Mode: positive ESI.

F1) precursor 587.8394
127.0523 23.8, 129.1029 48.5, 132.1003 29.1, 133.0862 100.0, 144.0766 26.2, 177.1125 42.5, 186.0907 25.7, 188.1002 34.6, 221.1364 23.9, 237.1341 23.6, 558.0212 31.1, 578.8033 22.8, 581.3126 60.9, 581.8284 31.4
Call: Low-mass fragments fit 129.1029 C6H13N2O+. tR 4.8 min.

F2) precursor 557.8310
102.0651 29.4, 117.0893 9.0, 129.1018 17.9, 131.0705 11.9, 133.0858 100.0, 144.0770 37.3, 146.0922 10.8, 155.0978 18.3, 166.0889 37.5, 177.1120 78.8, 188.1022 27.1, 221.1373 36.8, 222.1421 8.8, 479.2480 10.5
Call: Low-mass fragments fit 102.0651 C3H8N3O+. tR 4.9 min.

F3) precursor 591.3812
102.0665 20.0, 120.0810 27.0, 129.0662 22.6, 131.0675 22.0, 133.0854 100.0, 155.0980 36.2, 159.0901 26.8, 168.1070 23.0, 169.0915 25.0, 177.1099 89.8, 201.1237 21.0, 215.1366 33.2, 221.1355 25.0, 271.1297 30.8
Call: Low-mass fragments fit 120.0810 C8H10N+. Often a marker: 120.0810 (phenylalanine immonium); isomers are possible. tR 5.0 min.

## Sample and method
Organism: Homo sapiens
Instrument: maXis
Preparation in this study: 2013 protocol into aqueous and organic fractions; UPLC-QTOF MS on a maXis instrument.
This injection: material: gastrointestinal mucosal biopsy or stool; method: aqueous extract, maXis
Title: Human dataset
Accession: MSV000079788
